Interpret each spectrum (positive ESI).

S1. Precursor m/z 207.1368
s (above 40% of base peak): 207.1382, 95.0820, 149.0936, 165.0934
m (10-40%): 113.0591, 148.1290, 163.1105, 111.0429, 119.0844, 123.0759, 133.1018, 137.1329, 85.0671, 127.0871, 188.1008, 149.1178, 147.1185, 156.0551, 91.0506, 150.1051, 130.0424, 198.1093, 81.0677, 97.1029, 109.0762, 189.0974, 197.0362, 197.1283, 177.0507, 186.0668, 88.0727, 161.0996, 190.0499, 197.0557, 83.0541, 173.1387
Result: Best ion formula, uncertain: C13H19O2+. A better scan would help confirm this. Much of the strong signal is not assigned to this ion. Retention time: 3.1 min.

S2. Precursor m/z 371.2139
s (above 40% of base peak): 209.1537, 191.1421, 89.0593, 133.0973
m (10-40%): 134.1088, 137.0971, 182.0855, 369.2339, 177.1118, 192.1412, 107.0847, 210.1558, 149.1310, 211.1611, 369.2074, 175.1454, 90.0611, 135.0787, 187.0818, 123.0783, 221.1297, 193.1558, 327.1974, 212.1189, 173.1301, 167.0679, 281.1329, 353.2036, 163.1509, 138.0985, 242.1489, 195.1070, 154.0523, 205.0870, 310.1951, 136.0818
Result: Neutral losses: H2O to 353.2036. By mass alone: 137.0971 C9H13O+, 107.0847 C8H11+, 89.0593 C4H9O2+. Retention time: 3.1 min.

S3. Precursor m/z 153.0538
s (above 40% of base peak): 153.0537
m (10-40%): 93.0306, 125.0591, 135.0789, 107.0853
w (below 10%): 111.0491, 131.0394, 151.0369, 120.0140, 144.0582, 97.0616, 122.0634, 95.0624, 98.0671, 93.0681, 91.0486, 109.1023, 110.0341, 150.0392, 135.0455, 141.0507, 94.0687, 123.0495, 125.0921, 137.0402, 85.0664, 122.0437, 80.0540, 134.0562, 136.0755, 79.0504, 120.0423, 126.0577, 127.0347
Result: Best ion formula, uncertain: C8H9O3+. A better scan would help confirm this. Retention time: 3.1 min.

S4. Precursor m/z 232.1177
s (above 40% of base peak): 172.0968 [C8H14NO3+ (C2H4O2 lost)]
m (10-40%): 87.0429, 214.1445
w (below 10%): 130.0861 [C6H12NO2+ (C4H6O3 lost)], 232.1202 [precursor], 215.1311, 195.1019, 173.0984, 123.0779, 119.0879, 143.0897, 190.1119, 95.0845, 112.0801, 130.1238, 141.0861, 152.0821, 173.0599, 175.0973 [C8H15O4+ (C2H3NO lost)], 97.0632, 211.0832, 127.0735, 168.1402, 177.0808, 217.0734, 111.0826, 155.0655, 167.1104, 169.1203, 95.0468, 113.0546, 142.1176, 174.1820, 153.0903 [C9H13O2+ (CH5NO3 lost)], 93.0302, 117.0508
Result: Best ion formula, uncertain: C10H18NO5+. Estimated probability 0.59. Retention time: 3.2 min.
Candidates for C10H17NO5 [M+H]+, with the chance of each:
- 2-[acetyl(2-acetyloxyethyl)amino]ethyl acetate, CC(=O)OCCN(CCOC(C)=O)C(C)=O (10%)
- other (90%)

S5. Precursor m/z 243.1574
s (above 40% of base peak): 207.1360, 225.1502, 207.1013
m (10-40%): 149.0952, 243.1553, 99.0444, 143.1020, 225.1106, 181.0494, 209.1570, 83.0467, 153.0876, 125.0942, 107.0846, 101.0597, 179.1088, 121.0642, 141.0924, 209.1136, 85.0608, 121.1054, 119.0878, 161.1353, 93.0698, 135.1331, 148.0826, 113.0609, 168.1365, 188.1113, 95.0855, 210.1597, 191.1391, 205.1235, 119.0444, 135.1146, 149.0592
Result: Neutral losses: 2 H2O to 207.1360. By mass alone: 95.0855 C7H11+, 93.0698 C7H9+. Retention time: 3.2 min.

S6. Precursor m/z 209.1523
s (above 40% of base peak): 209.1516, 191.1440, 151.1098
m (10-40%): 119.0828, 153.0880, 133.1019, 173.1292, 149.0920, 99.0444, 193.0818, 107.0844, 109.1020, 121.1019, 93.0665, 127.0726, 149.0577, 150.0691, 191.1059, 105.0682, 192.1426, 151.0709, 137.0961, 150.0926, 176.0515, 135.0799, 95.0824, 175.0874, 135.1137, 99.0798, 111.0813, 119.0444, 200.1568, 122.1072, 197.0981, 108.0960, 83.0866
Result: By mass alone: 133.1019 C10H13+, 121.1019 C9H13+, 99.0444 C5H7O2+, 83.0866 C6H11+. Retention time: 3.2 min.

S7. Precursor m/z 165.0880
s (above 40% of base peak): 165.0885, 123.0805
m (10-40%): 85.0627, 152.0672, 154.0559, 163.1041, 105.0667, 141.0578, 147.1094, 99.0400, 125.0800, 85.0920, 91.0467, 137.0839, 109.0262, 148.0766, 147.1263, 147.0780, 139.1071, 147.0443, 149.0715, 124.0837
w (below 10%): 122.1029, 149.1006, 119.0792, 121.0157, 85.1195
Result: Best ion formula, uncertain: C8H14NaO2+. Another ion of the same compound would help confirm this. Retention time: 3.2 min.

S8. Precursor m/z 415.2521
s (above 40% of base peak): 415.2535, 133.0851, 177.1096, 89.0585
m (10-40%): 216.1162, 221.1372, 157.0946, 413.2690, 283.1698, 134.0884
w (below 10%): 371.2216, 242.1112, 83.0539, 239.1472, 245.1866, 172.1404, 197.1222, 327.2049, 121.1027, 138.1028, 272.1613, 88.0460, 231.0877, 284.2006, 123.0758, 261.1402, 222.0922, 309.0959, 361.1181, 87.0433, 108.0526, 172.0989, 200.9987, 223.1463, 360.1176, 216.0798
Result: Best ion formula, uncertain: C18H39O10+. A better scan would help confirm this. Retention time: 3.2 min.

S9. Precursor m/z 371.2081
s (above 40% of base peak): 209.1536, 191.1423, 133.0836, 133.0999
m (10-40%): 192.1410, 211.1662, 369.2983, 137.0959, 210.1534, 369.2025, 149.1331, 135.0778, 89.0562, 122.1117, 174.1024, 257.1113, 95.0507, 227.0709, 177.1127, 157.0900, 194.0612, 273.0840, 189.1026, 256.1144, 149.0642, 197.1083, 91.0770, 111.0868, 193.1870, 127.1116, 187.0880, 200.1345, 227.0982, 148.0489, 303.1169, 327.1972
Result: Best ion formula, uncertain: C19H31O7+. Much of the strong signal is not assigned to this ion. Retention time: 3.1 min.

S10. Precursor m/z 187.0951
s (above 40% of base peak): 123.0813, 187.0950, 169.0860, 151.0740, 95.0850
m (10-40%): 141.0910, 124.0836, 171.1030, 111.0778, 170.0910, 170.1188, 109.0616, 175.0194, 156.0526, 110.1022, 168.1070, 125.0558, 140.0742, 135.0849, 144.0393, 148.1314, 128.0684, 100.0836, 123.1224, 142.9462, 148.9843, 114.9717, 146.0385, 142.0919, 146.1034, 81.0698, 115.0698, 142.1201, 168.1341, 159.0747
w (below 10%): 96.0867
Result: Neutral losses: CH5N to 156.0526, 2 H2O to 151.0740. By mass alone: 95.0850 C7H11+, 81.0698 C6H9+. Retention time: 3.1 min.

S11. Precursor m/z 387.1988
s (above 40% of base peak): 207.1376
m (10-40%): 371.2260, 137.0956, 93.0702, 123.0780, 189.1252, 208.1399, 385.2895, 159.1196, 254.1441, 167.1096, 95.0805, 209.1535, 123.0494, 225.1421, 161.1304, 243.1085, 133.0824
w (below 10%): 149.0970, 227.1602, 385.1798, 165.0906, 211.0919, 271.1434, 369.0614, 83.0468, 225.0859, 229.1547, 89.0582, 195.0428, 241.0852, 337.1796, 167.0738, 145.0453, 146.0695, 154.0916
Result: By mass alone: 149.0970 C10H13O+, 93.0702 C7H9+. Retention time: 3.2 min.

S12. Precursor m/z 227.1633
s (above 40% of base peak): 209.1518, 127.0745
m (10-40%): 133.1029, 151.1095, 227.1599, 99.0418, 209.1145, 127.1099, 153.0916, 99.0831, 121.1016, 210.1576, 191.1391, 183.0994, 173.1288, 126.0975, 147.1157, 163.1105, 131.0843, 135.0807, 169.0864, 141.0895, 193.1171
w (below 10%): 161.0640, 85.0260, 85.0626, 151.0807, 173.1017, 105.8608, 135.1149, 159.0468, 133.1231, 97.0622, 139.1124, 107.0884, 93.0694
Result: Ion formula C13H23O3+; adduct and structure open. A better scan would help confirm this. Retention time: 3.2 min.

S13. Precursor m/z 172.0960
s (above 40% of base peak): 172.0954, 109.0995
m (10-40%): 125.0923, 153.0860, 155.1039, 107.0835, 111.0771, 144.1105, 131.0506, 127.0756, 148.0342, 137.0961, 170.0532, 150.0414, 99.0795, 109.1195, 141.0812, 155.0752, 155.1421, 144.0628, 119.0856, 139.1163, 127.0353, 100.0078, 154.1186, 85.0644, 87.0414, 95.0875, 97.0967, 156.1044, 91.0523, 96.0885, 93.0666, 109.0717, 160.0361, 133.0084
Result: Best ion formula, uncertain: C8H14NO3+. A better scan would help confirm this. Much of the strong signal is not assigned to this ion. Retention time: 3.2 min.

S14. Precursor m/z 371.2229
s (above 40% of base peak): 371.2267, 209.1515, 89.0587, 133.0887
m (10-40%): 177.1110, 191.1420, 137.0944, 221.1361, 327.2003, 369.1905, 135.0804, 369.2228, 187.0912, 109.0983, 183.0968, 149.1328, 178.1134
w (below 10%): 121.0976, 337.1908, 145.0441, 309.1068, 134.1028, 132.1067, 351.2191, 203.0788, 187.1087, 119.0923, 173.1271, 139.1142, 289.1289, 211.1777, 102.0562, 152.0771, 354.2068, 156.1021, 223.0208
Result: By mass alone: 149.1328 C11H17+, 89.0587 C4H9O2+. Retention time: 3.1 min.

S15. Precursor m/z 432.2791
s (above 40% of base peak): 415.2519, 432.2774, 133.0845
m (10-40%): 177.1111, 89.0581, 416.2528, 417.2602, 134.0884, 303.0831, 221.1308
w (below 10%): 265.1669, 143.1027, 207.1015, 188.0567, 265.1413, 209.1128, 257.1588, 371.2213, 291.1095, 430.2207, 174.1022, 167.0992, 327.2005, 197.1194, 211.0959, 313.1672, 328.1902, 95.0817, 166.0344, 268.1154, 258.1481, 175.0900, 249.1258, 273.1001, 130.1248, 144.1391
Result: Best ion formula, uncertain: C18H42NO10+. This spectrum alone may not be enough to confirm it. Retention time: 3.2 min.

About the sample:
Listed for the study as a whole: Homo sapiens, environmental samples
Mass spectrometer: maXis
Study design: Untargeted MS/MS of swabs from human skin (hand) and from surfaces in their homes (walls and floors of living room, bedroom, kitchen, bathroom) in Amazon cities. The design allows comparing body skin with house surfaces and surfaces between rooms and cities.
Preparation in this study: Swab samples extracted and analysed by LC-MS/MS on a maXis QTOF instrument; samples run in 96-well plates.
Material: house floor surface
Dataset: Amazon skin and environmental samples
Keywords: Amazon, skin, environment
